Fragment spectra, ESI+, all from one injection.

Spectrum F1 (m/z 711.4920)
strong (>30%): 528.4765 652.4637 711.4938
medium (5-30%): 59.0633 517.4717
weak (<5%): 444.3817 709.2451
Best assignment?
Tentative composition C42H67N2O7+. This ion alone may not settle the call. Estimated probability 0.83. RT 331 s.
Peak formulas, by exact mass: 444.3817 = C29H50NO2+; 517.4717 = C33H61N2O2+; 528.4765 = C35H62NO2+; 711.4938 = precursor

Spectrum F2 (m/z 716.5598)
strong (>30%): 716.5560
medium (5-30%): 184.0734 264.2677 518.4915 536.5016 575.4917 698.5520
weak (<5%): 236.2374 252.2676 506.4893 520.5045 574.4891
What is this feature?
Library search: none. Ranked ion formulas (unconfirmed): C38H79NNaO9+, score 0.26. Losses from the precursor: H2O to 698.5520, C6H12O6 to 536.5016. RT 358 s.

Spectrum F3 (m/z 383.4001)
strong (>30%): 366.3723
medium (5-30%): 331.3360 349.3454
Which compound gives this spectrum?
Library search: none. Ranked ion formulas (unconfirmed): C24H51N2O+, score 0.73. Top candidate: [M+H]+ of C24H50N2O. RT 327 s.

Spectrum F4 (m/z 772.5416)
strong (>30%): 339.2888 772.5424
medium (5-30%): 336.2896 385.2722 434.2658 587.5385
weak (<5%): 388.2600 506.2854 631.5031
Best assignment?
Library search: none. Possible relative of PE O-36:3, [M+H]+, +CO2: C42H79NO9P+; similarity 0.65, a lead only. No confident formula. RT 380 s.

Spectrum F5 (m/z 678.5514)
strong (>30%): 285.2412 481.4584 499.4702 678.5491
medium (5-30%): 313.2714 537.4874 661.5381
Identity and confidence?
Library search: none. Ranked ion formulas (unconfirmed): C36H77N3O6P+, score 0.16. RT 378 s.

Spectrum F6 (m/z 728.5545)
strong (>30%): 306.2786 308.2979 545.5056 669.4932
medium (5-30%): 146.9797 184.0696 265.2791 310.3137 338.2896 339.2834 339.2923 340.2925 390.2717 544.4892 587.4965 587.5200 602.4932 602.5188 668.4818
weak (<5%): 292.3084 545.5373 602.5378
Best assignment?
Tentative composition C41H79NO7P+. RT 366 s.

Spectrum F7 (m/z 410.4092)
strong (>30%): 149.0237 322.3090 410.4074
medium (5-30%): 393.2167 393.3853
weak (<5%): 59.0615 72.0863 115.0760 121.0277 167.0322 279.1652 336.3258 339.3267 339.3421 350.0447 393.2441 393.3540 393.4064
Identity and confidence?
Ion C25H52N3O+, likely [M+H]+ of C25H51N3O; structure open. RT 306 s.

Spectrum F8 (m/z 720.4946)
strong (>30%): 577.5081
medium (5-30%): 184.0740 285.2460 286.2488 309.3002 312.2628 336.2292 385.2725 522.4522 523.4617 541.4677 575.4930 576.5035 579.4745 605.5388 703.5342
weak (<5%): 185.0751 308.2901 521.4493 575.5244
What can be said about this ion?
Tentative composition C41H71NO7P+. This scan alone may not settle the call. RT 358 s.

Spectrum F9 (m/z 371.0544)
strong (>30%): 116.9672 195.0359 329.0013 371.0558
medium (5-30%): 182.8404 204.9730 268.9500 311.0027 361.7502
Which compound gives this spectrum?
Likely metal adduct ion. This scan alone may not settle the call. Estimated probability 0.73. RT 320 s.

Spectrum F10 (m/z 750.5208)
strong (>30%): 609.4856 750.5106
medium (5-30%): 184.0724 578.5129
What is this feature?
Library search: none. Ranked ion formulas (unconfirmed): C41H72N3O9+, score 0.15. RT 359 s.

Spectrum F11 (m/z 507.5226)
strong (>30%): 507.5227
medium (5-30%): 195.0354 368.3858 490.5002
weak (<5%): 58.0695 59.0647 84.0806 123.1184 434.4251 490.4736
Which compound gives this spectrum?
Ion C33H67N2O+, likely [M+H]+ of C33H66N2O; structure open. RT 338 s.

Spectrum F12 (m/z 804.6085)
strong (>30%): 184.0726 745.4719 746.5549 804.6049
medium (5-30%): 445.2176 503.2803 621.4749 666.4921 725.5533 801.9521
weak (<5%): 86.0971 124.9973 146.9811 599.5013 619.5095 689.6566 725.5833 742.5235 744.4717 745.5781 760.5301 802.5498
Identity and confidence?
Tentative composition C44H87NO9P+. RT 349 s.

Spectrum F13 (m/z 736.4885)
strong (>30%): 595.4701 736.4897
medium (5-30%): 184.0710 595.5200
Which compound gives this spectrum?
The ion is C41H71NO8P+. RT 338 s.

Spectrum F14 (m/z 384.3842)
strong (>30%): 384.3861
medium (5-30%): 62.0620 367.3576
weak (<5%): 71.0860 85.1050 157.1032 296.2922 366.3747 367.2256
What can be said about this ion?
Tentatively NAE 22:0, CCCCCCCCCCCCCCCCCCCCCC(=O)NCCO or a related isomer (C24H49NO2, [M+H]+). Estimated probability 0.69. RT 315 s.
Possible structures for C24H49NO2 [M+H]+ (probability): NAE 22:0, CCCCCCCCCCCCCCCCCCCCCC(=O)NCCO 0.69; not listed 0.31
Peak formulas, by exact mass: 71.0860 = C5H11+; 366.3747 = C24H48NO+ loss of H2O; 367.3576 = C24H47O2+ loss of NH3; 384.3861 = precursor

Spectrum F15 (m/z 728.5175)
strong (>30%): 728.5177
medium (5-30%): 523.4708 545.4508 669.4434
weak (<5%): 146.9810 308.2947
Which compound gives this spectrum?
Ion C38H76NNaO8P+, likely [M+Na]+ of C38H76NO8P; structure open. Likely class: Glycerophospholipids. Estimated probability 0.75. RT 356 s.
Peak formulas, by exact mass: 146.9810 = C2H5NaO4P+; 308.2947 = C20H38NO+; 669.4434 = C35H67NaO8P+ loss of C3H9N; 728.5177 = precursor

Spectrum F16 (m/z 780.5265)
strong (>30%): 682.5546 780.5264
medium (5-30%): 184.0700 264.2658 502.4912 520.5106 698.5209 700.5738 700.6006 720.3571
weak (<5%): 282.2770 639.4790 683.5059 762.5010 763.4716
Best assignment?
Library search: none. No confident formula. Losses from the precursor: SO3 to 700.5738, H3PO4 to 682.5546. RT 309 s.

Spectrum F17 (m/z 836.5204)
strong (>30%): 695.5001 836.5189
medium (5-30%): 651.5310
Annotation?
Tentative composition C49H75NO8P+. RT 344 s.

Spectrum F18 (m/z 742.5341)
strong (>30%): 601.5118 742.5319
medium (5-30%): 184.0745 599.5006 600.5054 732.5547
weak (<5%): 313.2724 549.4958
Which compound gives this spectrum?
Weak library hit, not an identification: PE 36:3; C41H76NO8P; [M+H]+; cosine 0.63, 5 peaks. No confident formula. RT 361 s.

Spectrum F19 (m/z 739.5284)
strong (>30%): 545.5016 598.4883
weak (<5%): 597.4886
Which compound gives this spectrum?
Tentative composition C40H76NaO10+. This ion alone may not settle the call. RT 348 s.

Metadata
Organism: Mus musculus
Sample metadata: method: positive ion mode; material: Sciatic Nerve; health: control; genotype: db/m control
Project: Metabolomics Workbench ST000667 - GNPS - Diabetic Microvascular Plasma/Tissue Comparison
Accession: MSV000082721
